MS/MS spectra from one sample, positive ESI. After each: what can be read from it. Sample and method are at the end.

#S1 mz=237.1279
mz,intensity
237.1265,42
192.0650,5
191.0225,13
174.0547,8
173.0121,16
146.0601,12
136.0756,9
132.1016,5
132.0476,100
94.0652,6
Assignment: Low-mass fragments fit 132.1016 C6H14NO2+. Observed at 29 s.

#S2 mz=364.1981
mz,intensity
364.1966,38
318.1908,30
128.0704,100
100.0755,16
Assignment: Low-mass fragments fit 128.0704 C6H10NO2+, 100.0755 C5H10NO+. Ranked ion formulas (unconfirmed): C17H34NO3S2+ (100% of fragment height). Observed at 35 s.

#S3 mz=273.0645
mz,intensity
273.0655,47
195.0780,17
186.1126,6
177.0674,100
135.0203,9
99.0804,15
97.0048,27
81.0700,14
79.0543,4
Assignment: Low-mass fragments fit 99.0804 C6H11O+, 81.0700 C6H9+. Ranked ion formulas (unconfirmed): C8H19O6P2+ (85% of fragment height). Observed at 37 s.

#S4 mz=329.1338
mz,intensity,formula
311.1152,11,
217.0748,13,
215.0361,11,
205.0816,15,C7H13N2O5+ (C7H8O2 lost)
205.0380,15,
187.0282,21,
132.0442,100,C8H6NO+ (C6H15NO6 lost)
127.0389,7,C6H7O3+
125.0958,22,C8H13O+
123.0438,33,C7H7O2+
107.0855,9,C8H11+
97.0286,6,C5H5O2+
95.0489,6,C6H7O+
85.0285,19,C4H5O2+
Assignment: Tentatively Dhurrin, N#CC(OC1OC(CO)C(O)C(O)C1O)c1ccc(O)cc1 or a related isomer (C14H17NO7, [M+NH4]+). Observed at 52 s.
Ranked candidates for C14H17NO7 [M+NH4]+: Dhurrin, N#CC(OC1OC(CO)C(O)C(O)C1O)c1ccc(O)cc1 62% | none of these 38%

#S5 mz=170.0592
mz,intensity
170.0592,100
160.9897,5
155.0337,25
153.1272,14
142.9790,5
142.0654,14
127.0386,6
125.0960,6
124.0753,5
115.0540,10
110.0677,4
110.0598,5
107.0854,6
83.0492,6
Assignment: Mass differences fit CO to 142.0654. Low-mass fragments fit 142.0654 C10H8N+, 115.0540 C9H7+, 107.0854 C8H11+. Observed at 53 s.

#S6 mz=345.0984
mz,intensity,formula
313.1067,57,
295.0958,16,
286.1151,14,
285.1112,15,
212.0786,41,
211.0753,17,C14H11O2+ (C4H6O5 lost)
193.0494,100,C10H9O4+ (C8H8O3 lost)
191.0702,41,C11H11O3+ (C7H6O4 lost)
177.0544,19,C10H9O3+ (C8H8O4 lost)
165.0546,42,C9H9O3+ (C9H8O4 lost)
163.0390,14,C9H7O3+ (C9H10O4 lost)
147.0438,23,C9H7O2+ (C9H10O5 lost)
131.0491,20,C9H7O+
123.0440,85,C7H7O2+
Assignment: C18H17O7+; most likely C18H16O7 as [M+H]+. No structure assigned. Observed at 109 s.

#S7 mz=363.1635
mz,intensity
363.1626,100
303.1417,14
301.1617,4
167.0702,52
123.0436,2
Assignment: Mass differences fit C2H4O2 to 303.1417. Ranked ion formulas (unconfirmed): C20H27O4S+ (69% of fragment height). Observed at 125 s.

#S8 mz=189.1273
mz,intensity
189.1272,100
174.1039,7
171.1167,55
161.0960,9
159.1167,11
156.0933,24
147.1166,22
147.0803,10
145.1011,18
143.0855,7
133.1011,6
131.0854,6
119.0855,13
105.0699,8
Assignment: Mass differences fit H2O to 171.1167, CH2O to 159.1167, C2H2O to 147.1166, C3H6 to 147.0803. Low-mass fragments fit 171.1167 C13H15+, 159.1167 C12H15+, 147.1166 C11H15+, 145.1011 C11H13+, 143.0855 C11H11+, 133.1011 C10H13+, 131.0854 C10H11+, 119.0855 C9H11+, 105.0699 C8H9+. Observed at 135 s.

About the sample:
Organism listed for the study: Homo sapiens
MS platform: Q Exactive
Extract: ethanol
Material: surface swab
Setting: house
Data set: Homechem LCMS data
Keywords: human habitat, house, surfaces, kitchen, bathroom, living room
